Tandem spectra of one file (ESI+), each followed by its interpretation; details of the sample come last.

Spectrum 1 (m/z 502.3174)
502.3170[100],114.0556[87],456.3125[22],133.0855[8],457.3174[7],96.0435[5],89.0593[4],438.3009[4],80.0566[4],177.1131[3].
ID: Tentative composition C29H44NO6+. Estimated probability 0.50. RT 3.0 min.
Peak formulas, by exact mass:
  502.3170 C29H44NO6+ precursor
  456.3125 C28H42NO4+ (loss of CH2O2)
  438.3009 C28H40NO3+ (loss of CH2O2 + H2O)
  114.0556 C5H8NO2+

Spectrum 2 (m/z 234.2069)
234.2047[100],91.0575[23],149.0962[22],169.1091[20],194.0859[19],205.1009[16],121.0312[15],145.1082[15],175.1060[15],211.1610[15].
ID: Formula: undetermined. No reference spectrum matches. RT 3.0 min.

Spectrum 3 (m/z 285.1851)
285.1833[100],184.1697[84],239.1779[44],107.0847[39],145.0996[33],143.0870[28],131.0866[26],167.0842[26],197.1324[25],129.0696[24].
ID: Low-mass fragments fit 129.0696 C10H9+. Formula: undetermined. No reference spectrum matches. RT 2.8 min.

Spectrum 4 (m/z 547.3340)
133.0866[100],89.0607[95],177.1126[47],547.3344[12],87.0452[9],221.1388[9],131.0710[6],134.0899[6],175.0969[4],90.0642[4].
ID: [M+H]+ of C24H50O13, probably dodecaethylene glycol, OCCOCCOCCOCCOCCOCCOCCOCCOCCOCCOCCOCCO. Estimated probability 0.71. RT 2.6 min.
Candidates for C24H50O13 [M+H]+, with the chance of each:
  dodecaethylene glycol, OCCOCCOCCOCCOCCOCCOCCOCCOCCOCCOCCOCCO, p=0.71
  something else, p=0.29
Peak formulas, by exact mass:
  547.3344 C24H51O13+ precursor
  221.1388 C10H21O5+ (*CCOCCOCCOCCOCCO)
  177.1126 C8H17O4+ (*CCOCCOCCOCCO)
  175.0969 C8H15O4+
  133.0866 C6H13O3+ (*CCOCCOCCO)
  131.0710 C6H11O3+
  89.0607 C4H9O2+ (*CCOCCO)
  87.0452 C4H7O2+

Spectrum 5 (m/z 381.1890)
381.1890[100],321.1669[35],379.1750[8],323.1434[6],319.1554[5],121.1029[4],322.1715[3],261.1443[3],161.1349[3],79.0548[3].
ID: Likely formula C18H30O7 ([M+Na]+, ion C18H30NaO7+). This scan alone may not settle the call. Estimated probability 0.93. RT 3.4 min.
Peak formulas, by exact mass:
  381.1890 C18H30NaO7+ precursor
  321.1669 C16H26NaO5+ (loss of C2H4O2)
  79.0548 C6H7+

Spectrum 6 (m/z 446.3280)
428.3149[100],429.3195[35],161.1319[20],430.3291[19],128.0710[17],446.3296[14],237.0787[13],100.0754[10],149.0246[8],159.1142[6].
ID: Low-mass fragments fit 128.0710 C6H10NO2+. Formula: undetermined. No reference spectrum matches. RT 3.2 min.

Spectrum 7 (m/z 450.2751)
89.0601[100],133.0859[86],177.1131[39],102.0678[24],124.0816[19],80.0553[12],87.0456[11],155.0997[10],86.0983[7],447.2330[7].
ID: Low-mass fragments fit 89.0601 C4H9O2+. Formula: undetermined. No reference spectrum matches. RT 2.8 min.

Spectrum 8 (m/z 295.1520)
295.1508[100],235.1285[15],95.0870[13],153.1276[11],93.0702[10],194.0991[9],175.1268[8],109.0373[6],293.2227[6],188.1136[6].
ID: The ion is C14H24NaO5+. This scan alone may not settle the call. RT 3.2 min.

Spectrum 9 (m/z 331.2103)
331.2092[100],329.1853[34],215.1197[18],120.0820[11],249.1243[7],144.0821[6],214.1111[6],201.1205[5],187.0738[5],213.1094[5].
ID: Formula: undetermined. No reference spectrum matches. RT 2.7 min.

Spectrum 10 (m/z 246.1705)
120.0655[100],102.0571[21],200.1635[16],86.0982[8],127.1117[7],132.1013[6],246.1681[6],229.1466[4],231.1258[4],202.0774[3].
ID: Ranked ion formulas (unconfirmed): C12H24NO4+ (score 0.85, explains 35%). If right, neutral C12H23NO4, [M+H]+. If C12H24NO4+: fragments: 132.1013 C6H14NO2+, 127.1117 C8H15O+, 120.0655 C4H10NO3+. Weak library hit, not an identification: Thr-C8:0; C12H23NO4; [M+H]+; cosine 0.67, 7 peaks. RT 3.0 min.

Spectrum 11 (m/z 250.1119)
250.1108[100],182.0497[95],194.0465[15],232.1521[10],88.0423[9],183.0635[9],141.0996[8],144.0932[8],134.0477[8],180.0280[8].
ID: Losses from the precursor: C5H8 to 182.0497. Formula: undetermined. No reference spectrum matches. RT 3.2 min.

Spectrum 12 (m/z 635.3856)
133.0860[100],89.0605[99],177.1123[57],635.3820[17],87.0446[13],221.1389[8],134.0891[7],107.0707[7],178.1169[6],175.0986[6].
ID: [M+H]+ of C28H58O15, probably HO-PEG14-OH, OCCOCCOCCOCCOCCOCCOCCOCCOCCOCCOCCOCCOCCOCCO. Estimated probability 0.81. RT 2.7 min.
Candidates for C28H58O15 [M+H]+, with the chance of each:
  HO-PEG14-OH, OCCOCCOCCOCCOCCOCCOCCOCCOCCOCCOCCOCCOCCOCCO, p=0.81
  something else, p=0.19
Peak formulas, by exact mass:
  635.3820 C28H59O15+ precursor
  221.1389 C10H21O5+ (*CCOCCOCCOCCOCCO)
  177.1123 C8H17O4+ (*CCOCCOCCOCCO)
  133.0860 C6H13O3+ (*CCOCCOCCO)
  107.0707 C4H11O3+ (*OCCOCCO)
  89.0605 C4H9O2+ (*CCOCCO)
  87.0446 C4H7O2+

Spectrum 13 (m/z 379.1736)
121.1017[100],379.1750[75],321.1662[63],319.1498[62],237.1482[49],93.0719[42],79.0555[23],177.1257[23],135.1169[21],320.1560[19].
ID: Tentative composition C18H28NaO7+. This scan alone may not settle the call. RT 3.3 min.

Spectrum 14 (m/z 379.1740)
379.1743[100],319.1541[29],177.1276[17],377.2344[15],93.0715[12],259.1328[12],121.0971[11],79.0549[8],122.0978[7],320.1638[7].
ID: The ion is C18H28NaO7+. This scan alone may not settle the call. RT 3.3 min.

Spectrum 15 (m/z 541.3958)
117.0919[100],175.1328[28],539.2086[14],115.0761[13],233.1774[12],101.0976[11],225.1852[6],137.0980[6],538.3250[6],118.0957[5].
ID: [M+H]+ of C27H56O10, probably PPG (9), CC(O)COC(C)COC(C)COC(C)COC(C)COC(C)COC(C)COC(C)COC(C)CO. Estimated probability 0.85. RT 3.4 min.
Candidates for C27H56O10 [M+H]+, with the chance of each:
  PPG (9), CC(O)COC(C)COC(C)COC(C)COC(C)COC(C)COC(C)COC(C)COC(C)CO, p=0.85
  something else, p=0.15
Peak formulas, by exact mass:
  225.1852 C14H25O2+
  175.1328 C9H19O3+
  117.0919 C6H13O2+
  115.0761 C6H11O2+

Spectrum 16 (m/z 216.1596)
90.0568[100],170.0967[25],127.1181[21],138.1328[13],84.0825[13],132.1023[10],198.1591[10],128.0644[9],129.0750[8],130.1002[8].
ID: Tentative composition C11H22NO3+. Some main peaks are unassigned, so the spectrum may be mixed. RT 3.1 min.

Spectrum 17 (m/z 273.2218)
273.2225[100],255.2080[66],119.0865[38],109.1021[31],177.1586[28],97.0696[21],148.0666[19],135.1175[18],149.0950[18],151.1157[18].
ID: Tentative composition C19H29O+. Some main peaks are unassigned, so the spectrum may be mixed. RT 3.2 min.

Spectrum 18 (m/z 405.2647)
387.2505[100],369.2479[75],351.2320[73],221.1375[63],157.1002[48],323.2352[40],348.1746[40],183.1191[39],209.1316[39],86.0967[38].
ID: Low-mass fragments fit 86.0967 C5H12N+. Formula: undetermined. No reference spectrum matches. RT 3.1 min.

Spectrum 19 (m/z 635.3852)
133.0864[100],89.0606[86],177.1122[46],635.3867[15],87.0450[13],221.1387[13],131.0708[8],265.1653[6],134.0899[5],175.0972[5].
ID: [M+H]+ of C28H58O15, probably HO-PEG14-OH, OCCOCCOCCOCCOCCOCCOCCOCCOCCOCCOCCOCCOCCOCCO. Estimated probability 0.81. RT 2.6 min.
Candidates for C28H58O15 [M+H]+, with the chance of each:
  HO-PEG14-OH, OCCOCCOCCOCCOCCOCCOCCOCCOCCOCCOCCOCCOCCOCCO, p=0.81
  something else, p=0.19
Peak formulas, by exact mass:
  635.3867 C28H59O15+ precursor
  265.1653 C12H25O6+ (*CCOCCOCCOCCOCCOCCO)
  221.1387 C10H21O5+ (*CCOCCOCCOCCOCCO)
  177.1122 C8H17O4+ (*CCOCCOCCOCCO)
  175.0972 C8H15O4+
  133.0864 C6H13O3+ (*CCOCCOCCO)
  131.0708 C6H11O3+
  89.0606 C4H9O2+ (*CCOCCO)
  87.0450 C4H7O2+

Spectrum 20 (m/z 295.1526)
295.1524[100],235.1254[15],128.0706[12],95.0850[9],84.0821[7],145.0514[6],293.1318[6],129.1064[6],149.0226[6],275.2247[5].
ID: Low-mass fragments fit 145.0514 C7H5N4+, 95.0850 C7H11+. Formula: undetermined. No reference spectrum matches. RT 3.2 min.

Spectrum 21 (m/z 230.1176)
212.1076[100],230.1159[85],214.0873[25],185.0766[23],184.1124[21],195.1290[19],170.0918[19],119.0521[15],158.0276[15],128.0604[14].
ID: Losses from the precursor: H2O to 212.1076, CH2O2 to 184.1124. Ranked ion formulas (unconfirmed): C14H16NO2+ (score 0.61, explains 24%). If right, neutral C14H15NO2, [M+H]+. If C14H16NO2+: fragments: 214.0873 C13H12NO2+, 212.1076 C14H14NO+, 184.1124 C13H14N+. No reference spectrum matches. RT 3.3 min.

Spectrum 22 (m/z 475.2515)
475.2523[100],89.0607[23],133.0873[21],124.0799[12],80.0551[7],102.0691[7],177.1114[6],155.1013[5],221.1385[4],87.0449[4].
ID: Low-mass fragments fit 87.0449 C4H7O2+. Formula: undetermined. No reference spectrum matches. RT 2.9 min.

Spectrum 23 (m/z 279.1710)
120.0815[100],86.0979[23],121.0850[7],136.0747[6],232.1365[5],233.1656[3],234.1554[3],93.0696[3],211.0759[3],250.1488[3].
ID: Tentatively Phenylalanylisoleucine, CCC(C)C(NC(=O)C(N)Cc1ccccc1)C(=O)O or a related isomer (C15H22N2O3, [M+H]+). Likely class: Carboxylic acids and derivatives. This scan alone may not settle the call. Estimated probability 0.52. RT 2.8 min.
Peak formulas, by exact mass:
  120.0815 C8H10N+ (loss of C7H13NO3)

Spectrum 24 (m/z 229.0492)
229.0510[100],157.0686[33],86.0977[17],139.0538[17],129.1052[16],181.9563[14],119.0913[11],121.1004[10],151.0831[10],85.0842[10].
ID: Formula: undetermined. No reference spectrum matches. RT 3.0 min.

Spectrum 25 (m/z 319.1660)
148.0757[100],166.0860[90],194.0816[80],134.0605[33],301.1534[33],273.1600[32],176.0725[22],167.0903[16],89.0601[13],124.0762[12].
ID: Likely formula C17H22N2O4 ([M+H]+, ion C17H23N2O4+). Estimated probability 0.84. RT 2.8 min.
Peak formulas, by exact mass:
  273.1600 C16H21N2O2+ (loss of CH2O2)
  194.0816 C10H12NO3+ (loss of C7H11NO)
  166.0860 C9H12NO2+ (loss of C8H11NO2)
  148.0757 C9H10NO+ (loss of C8H13NO3)
  134.0605 C8H8NO+ (loss of C9H15NO3)
  124.0762 C7H10NO+ (loss of C10H13NO3)

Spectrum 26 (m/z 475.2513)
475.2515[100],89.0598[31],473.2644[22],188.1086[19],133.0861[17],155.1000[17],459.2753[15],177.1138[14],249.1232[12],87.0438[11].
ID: Low-mass fragments fit 133.0861 C6H13O3+, 89.0598 C4H9O2+, 87.0438 C4H7O2+. Formula: undetermined. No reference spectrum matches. RT 2.9 min.

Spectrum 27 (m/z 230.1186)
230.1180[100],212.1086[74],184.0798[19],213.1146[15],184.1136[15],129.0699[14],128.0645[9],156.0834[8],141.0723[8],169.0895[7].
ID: The ion is C14H16NO2+. This scan alone may not settle the call. RT 3.3 min.

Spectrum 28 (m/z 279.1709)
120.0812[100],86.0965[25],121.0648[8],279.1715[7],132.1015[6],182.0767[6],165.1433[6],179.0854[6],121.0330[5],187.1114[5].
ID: Tentatively Phenylalanylisoleucine, CCC(C)C(NC(=O)C(N)Cc1ccccc1)C(=O)O or a related isomer (C15H22N2O3, [M+H]+). Estimated probability 0.56. RT 2.8 min.
Candidates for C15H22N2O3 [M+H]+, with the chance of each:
  Phenylalanylisoleucine, CCC(C)C(NC(=O)C(N)Cc1ccccc1)C(=O)O, p=0.10
  something else, p=0.90
Peak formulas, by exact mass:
  279.1715 C15H23N2O3+ precursor
  187.1114 C13H15O+ (loss of C2H8N2O2)
  179.0854 C14H11+ (loss of CH12N2O3)
  132.1015 C6H14NO2+ (loss of C9H9NO)
  121.0648 C8H9O+ (loss of C7H14N2O2)
  120.0812 C8H10N+ (loss of C7H13NO3)
  86.0965 C5H12N+ (loss of C10H11NO3)

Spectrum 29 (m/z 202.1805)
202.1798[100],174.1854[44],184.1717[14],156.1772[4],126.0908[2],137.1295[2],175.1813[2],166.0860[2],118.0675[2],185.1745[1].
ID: Likely formula C11H23NO2 ([M+H]+, ion C11H24NO2+). This scan alone may not settle the call. Estimated probability 0.84. RT 3.3 min.
Peak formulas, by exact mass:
  202.1798 C11H24NO2+ precursor
  174.1854 C10H24NO+ (loss of CO)

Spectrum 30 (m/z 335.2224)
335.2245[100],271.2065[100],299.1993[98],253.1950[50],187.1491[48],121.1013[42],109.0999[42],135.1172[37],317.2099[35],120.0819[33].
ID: Losses from the precursor: CH2O2 + H2O to 271.2065. Low-mass fragments fit 135.1172 C10H15+, 121.1013 C9H13+. Formula: undetermined. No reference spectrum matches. RT 3.0 min.

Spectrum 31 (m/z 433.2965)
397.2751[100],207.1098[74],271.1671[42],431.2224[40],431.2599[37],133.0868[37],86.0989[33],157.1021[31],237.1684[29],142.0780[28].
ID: Losses from the precursor: 2 H2O to 397.2751. Low-mass fragments fit 157.1021 C12H13+, 133.0868 C6H13O3+. Formula: undetermined. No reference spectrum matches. RT 3.1 min.

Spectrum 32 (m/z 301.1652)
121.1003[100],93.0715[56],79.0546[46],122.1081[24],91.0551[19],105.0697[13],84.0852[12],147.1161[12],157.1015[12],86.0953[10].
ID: Low-mass fragments fit 105.0697 C8H9+, 91.0551 C7H7+, 79.0546 C6H7+. Formula: undetermined. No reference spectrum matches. RT 3.3 min.

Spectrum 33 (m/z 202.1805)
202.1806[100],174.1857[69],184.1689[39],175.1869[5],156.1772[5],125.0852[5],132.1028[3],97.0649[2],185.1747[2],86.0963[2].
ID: Likely formula C11H23NO2 ([M+H]+, ion C11H24NO2+). This scan alone may not settle the call. Estimated probability 0.84. RT 3.3 min.
Peak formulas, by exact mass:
  202.1806 C11H24NO2+ precursor
  174.1857 C10H24NO+ (loss of CO)
  132.1028 C6H14NO2+ (loss of C5H10)

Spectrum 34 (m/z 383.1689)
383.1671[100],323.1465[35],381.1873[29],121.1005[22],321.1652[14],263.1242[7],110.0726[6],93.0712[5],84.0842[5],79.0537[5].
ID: The ion is C17H28NaO8+. This scan alone may not settle the call. RT 3.3 min.

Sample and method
Source: Homo sapiens
Instrument: maXis
Preparation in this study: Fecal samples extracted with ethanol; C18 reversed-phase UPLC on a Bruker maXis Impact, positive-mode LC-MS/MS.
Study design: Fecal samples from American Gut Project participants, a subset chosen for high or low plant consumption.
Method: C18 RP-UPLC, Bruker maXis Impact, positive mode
Extract: ethanol
Material: feces
Study: AGP high/low plant consumption subset
